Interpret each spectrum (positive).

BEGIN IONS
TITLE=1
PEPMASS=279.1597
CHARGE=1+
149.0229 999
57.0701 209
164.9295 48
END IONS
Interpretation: [M+H]+ of C16H22O4; a weak lead is Dibutyl phthalate, CCCCOC(=O)c1ccccc1C(=O)OCCCC or something close to it. Likely class: Benzene and substituted derivatives. Confidence 0.55.
Candidates for C16H22O4 [M+H]+, with the chance of each: Dibutyl phthalate, CCCCOC(=O)c1ccccc1C(=O)OCCCC (55%) | Diisobutyl phthalate, CC(C)COC(=O)c1ccccc1C(=O)OCC(C)C (11%) | none of these (34%)
Peaks: 149.0229 C8H5O3+ | 57.0701 C4H9+

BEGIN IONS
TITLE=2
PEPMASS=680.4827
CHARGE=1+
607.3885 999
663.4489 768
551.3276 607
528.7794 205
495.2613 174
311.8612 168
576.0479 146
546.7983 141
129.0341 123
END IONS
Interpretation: Tentatively Tris(2,4-di-tert-butylphenyl)phosphate, CC(C)(C)c1ccc(OP(=O)(Oc2ccc(C(C)(C)C)cc2C(C)(C)C)Oc2ccc(C(C)(C)C)cc2C(C)(C)C)c(C(C)(C)C)c1 (C42H63O4P, [M+NH4]+). Likely class: Organic phosphoric acids and derivatives. Confidence 0.70.
Candidates for C42H63O4P [M+NH4]+, with the chance of each: Tris(2,4-di-tert-butylphenyl)phosphate, CC(C)(C)c1ccc(OP(=O)(Oc2ccc(C(C)(C)C)cc2C(C)(C)C)Oc2ccc(C(C)(C)C)cc2C(C)(C)C)c(C(C)(C)C)c1 (70%) | tris(3,5-ditert-butylphenyl) phosphate, CC(C)(C)c1cc(OP(=O)(Oc2cc(C(C)(C)C)cc(C(C)(C)C)c2)Oc2cc(C(C)(C)C)cc(C(C)(C)C)c2)cc(C(C)(C)C)c1 (4%) | none of these (26%)
Peaks: 663.4489 C42H64O4P+ loss of NH3 | 607.3885 C38H56O4P+ loss of C4H11N | 551.3276 C34H48O4P+ | 129.0341 C9H5O+

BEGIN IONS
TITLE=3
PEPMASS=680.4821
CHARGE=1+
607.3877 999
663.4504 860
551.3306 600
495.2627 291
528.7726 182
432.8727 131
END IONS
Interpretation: [M+NH4]+ of C42H63O4P, probably Tris(2,4-di-tert-butylphenyl)phosphate, CC(C)(C)c1ccc(OP(=O)(Oc2ccc(C(C)(C)C)cc2C(C)(C)C)Oc2ccc(C(C)(C)C)cc2C(C)(C)C)c(C(C)(C)C)c1. Likely class: Organic phosphoric acids and derivatives. Confidence 0.72.
Candidates for C42H63O4P [M+NH4]+, with the chance of each: Tris(2,4-di-tert-butylphenyl)phosphate, CC(C)(C)c1ccc(OP(=O)(Oc2ccc(C(C)(C)C)cc2C(C)(C)C)Oc2ccc(C(C)(C)C)cc2C(C)(C)C)c(C(C)(C)C)c1 (72%) | tris(3,5-ditert-butylphenyl) phosphate, CC(C)(C)c1cc(OP(=O)(Oc2cc(C(C)(C)C)cc(C(C)(C)C)c2)Oc2cc(C(C)(C)C)cc(C(C)(C)C)c2)cc(C(C)(C)C)c1 (4%) | none of these (24%)
Peaks: 663.4504 C42H64O4P+ loss of NH3 | 607.3877 C38H56O4P+ loss of C4H11N | 495.2627 C30H40O4P+

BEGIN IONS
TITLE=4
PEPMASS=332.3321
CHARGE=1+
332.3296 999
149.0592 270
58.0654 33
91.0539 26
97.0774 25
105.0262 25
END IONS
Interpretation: Composition C23H42N+; not identified further.

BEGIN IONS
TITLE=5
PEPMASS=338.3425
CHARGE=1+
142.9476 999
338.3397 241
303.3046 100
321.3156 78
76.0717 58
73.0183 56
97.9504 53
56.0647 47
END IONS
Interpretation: Ion formula probably C22H44NO+. Much of the strong signal is not assigned to this ion.

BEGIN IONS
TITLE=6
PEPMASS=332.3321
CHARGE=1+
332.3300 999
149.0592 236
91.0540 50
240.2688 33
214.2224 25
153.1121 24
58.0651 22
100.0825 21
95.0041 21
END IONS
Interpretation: Composition C23H42N+; not identified further.

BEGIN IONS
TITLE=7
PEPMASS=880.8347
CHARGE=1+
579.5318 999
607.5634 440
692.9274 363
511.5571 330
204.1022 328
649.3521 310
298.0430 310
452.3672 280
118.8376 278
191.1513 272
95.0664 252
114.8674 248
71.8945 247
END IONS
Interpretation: Ion formula probably C55H110NO6+.

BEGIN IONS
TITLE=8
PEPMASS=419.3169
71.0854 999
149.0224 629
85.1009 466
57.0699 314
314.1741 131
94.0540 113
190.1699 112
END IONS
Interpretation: Tentative formulas, best first: C26H43O4+ 0.28.

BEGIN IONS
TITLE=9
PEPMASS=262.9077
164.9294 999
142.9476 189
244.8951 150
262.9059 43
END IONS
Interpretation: Likely inorganic or metal-containing ion. Confidence 0.80.

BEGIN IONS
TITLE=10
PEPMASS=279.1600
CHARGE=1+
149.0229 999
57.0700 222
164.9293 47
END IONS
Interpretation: [M+H]+ of C16H22O4; a weak lead is Dibutyl phthalate, CCCCOC(=O)c1ccccc1C(=O)OCCCC or something close to it. Confidence 0.55.
Candidates for C16H22O4 [M+H]+, with the chance of each: Dibutyl phthalate, CCCCOC(=O)c1ccccc1C(=O)OCCCC (55%) | Diisobutyl phthalate, CC(C)COC(=O)c1ccccc1C(=O)OCC(C)C (11%) | none of these (34%)
Peaks: 149.0229 C8H5O3+ | 57.0700 C4H9+

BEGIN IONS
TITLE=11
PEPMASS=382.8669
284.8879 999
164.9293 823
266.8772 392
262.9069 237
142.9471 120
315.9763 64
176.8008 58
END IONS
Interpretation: Likely inorganic or metal-containing ion. Confidence 0.80.

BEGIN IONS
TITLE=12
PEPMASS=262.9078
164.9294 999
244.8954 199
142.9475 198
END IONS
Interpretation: Likely inorganic or metal-containing ion. Confidence 0.80.

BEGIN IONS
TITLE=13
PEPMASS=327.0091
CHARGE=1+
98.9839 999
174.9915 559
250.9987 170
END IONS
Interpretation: Ion formula probably C9H19Cl3O4P+. Confidence 0.80.
Candidates for C9H18Cl3O4P [M+H]+, with the chance of each: Tris(2-chloropropyl) phosphate, CC(Cl)COP(=O)(OCC(C)Cl)OCC(C)Cl (39%) | Tris(1-chloro-2-propyl)phosphate, CC(CCl)OP(=O)(OC(C)CCl)OC(C)CCl (17%) | bis(1-chloropropan-2-yl) 2-chloropropyl phosphate, CC(Cl)COP(=O)(OC(C)CCl)OC(C)CCl (6%) | 1-chloropropan-2-yl bis(2-chloropropyl) phosphate, CC(Cl)COP(=O)(OCC(C)Cl)OC(C)CCl (4%) | Tris(3-chloropropyl) phosphate, O=P(OCCCCl)(OCCCCl)OCCCCl (4%) | none of these (30%)

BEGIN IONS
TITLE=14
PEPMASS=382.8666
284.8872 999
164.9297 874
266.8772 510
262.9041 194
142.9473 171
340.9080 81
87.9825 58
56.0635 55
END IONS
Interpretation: Likely inorganic or metal-containing ion. Confidence 0.80.

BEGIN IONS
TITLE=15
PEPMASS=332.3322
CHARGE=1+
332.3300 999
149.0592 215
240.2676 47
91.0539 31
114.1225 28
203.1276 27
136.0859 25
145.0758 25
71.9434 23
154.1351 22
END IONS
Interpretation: Composition C23H42N+; not identified further.

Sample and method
Species: Homo sapiens
Instrument: Thermo Q Exactive Orbitrap
Preparation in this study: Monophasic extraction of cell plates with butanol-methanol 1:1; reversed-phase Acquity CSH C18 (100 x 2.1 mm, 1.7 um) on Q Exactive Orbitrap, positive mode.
Run details: extract: butanol-methanol 1:1; genotype: THEM6 overexpression; material: prostate cancer cells; strain: CWR22res; chromatography: Reversed phase; Acquity CSH C18 (100 x 2.1mm, 1.7um)
Project: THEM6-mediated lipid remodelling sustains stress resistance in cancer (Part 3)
